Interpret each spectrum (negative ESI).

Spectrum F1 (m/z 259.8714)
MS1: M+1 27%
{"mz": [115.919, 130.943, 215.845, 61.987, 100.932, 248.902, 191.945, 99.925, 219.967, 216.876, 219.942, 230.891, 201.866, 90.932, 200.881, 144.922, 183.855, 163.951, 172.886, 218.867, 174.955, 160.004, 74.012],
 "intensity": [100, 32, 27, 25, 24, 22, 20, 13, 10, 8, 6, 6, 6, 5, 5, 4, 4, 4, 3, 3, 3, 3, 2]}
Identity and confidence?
Likely inorganic or metal-containing ion. (p = 0.80). Retention 692 s. CE 40.

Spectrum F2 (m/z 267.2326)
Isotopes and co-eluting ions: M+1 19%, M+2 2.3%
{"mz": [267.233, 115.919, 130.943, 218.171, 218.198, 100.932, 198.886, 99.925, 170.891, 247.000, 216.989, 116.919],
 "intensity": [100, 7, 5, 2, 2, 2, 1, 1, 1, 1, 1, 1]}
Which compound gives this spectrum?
Ion formula C17H31O2-; adduct and structure open. May be an in-source fragment. Retention 692 s. CE 40.

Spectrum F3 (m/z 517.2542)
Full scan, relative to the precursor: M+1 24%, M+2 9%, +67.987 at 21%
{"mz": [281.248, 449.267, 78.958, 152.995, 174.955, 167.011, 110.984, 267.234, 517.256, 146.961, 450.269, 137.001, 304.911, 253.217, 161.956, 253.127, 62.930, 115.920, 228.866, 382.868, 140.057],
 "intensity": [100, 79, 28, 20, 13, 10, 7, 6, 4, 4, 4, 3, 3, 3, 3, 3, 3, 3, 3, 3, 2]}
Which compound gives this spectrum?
A weak lead: LPG 17:1, C23H45O9P, [M+Na-2H]-. This ion alone may not settle the call. (p = 0.67). Retention 692 s. CE 40.
Assigned peaks: 78.958 O3P-; 281.248 C18H33O2-; 449.267 C22H42O7P- loss of CHNaO2; 517.256 precursor

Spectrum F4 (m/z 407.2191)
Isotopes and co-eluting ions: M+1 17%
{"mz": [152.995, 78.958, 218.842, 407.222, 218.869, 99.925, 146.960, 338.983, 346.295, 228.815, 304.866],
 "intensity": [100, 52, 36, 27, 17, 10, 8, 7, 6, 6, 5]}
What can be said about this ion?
A weak lead: LPA 16:1, C19H37O7P, [M-H]-. (p = 0.56). Retention 692 s. CE 40.
Assigned peaks: 78.958 O3P-; 152.995 C3H6O5P-; 407.222 precursor

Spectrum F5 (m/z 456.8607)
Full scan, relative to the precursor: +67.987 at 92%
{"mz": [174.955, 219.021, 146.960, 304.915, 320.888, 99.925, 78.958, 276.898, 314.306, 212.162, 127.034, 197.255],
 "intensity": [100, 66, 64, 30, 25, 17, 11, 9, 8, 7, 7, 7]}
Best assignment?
Likely inorganic or metal-containing ion. (p = 0.80). Retention 692 s. CE 40.

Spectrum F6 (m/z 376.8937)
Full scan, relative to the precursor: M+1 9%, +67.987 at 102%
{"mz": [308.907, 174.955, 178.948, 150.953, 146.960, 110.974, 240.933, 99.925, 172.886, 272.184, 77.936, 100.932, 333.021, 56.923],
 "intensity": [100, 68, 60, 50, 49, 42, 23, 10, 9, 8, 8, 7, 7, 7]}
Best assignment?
Likely inorganic or metal-containing ion. (p = 0.80). Retention 694 s. CE 40.

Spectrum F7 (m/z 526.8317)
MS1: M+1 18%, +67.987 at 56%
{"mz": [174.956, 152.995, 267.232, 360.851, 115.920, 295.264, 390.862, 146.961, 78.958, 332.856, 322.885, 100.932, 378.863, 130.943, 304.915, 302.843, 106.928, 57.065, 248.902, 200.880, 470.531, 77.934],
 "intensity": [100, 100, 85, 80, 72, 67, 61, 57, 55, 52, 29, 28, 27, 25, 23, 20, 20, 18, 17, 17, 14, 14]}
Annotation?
Likely inorganic or metal-containing ion. (p = 0.80). Retention 693 s. CE 40.

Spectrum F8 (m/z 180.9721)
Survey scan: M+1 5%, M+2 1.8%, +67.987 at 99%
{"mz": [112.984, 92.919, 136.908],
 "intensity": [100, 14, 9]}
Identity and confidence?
Likely inorganic or metal-containing ion. (p = 0.80). Retention 693 s. CE 40.

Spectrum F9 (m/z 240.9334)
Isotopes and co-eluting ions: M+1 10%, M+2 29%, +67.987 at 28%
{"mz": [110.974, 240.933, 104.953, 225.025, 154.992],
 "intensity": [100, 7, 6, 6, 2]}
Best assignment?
Likely inorganic or metal-containing ion. (p = 0.80). Retention 694 s. CE 40.

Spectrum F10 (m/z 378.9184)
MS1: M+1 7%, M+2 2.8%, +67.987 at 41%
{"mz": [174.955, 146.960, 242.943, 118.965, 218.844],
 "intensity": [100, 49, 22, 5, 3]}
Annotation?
Likely inorganic or metal-containing ion. (p = 0.80). Retention 694 s. CE 40.

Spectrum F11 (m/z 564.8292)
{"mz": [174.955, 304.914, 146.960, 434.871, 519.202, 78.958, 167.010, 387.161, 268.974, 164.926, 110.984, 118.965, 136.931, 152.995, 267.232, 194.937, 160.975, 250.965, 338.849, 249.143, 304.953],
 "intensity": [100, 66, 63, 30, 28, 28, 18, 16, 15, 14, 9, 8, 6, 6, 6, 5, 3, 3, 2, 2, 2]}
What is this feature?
Likely inorganic or metal-containing ion. (p = 0.80) The spectrum may be mixed. Retention 694 s. CE 40.

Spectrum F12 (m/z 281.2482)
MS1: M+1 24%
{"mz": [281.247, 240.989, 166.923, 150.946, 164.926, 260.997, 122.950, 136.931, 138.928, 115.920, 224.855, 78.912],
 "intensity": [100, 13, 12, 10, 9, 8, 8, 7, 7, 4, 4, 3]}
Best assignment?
Ion formula C18H33O2-; adduct and structure open. Retention 693 s. CE 40.

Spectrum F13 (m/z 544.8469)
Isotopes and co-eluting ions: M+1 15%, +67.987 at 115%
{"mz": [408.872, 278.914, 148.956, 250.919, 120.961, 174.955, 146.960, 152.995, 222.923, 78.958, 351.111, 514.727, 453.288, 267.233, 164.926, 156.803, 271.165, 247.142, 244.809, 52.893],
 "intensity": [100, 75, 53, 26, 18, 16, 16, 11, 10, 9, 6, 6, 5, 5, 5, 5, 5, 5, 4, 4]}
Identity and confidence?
Likely inorganic or metal-containing ion. (p = 0.80). Retention 693 s. CE 40.

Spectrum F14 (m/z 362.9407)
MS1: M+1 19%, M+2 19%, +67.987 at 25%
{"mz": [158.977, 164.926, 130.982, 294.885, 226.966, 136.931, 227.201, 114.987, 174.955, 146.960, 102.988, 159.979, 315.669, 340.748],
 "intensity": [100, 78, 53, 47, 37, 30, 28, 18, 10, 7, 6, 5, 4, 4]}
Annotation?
Likely inorganic or metal-containing ion. (p = 0.80). Retention 693 s. CE 40.

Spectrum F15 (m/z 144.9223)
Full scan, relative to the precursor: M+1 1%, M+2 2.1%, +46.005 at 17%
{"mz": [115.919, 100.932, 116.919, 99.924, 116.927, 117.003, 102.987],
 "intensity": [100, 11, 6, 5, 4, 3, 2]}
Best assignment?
Likely inorganic or metal-containing ion. (p = 0.80). Retention 692 s. CE 40.

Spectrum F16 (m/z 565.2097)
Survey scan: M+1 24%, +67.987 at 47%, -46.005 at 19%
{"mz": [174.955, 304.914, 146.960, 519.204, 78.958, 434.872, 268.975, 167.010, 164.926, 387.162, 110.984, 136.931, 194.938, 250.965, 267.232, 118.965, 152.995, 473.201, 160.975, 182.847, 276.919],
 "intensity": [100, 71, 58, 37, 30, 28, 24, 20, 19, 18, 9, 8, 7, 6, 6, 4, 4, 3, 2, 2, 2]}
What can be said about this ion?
Losses from the precursor: CH2O2 to 519.204. Tentative formulas, best first: C18H38N4O14P- 0.24. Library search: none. Retention 693 s. CE 40.

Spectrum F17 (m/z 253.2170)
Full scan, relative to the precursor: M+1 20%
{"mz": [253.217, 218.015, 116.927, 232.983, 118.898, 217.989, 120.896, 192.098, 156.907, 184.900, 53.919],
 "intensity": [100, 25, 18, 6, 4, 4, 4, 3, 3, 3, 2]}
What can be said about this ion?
Ion formula C16H29O2-; adduct and structure open. A better scan would help confirm this. Retention 693 s. CE 40.

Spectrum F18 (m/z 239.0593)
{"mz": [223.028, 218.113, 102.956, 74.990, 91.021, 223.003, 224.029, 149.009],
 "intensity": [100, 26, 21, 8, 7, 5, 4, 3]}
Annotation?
Tentative formulas, best first: C8H15O6S- 0.20. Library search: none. Retention 694 s. CE 40.

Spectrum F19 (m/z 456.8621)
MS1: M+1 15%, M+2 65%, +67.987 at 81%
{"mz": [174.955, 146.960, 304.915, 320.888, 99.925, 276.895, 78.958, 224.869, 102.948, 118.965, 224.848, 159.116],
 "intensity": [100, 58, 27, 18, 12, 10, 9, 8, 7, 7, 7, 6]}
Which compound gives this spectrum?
Likely inorganic or metal-containing ion. (p = 0.80). Retention 693 s. CE 40.

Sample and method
Species: Edwardsiella tarda
Instrument: Agilent 6470A
Preparation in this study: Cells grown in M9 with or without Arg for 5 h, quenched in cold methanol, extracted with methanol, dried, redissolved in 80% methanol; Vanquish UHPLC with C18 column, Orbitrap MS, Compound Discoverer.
Material: Bacterial cells
Strain: ATCC 15947
Time: 5 h
Treatment: control (no arginine)
Medium: M9 minimal medium
Title: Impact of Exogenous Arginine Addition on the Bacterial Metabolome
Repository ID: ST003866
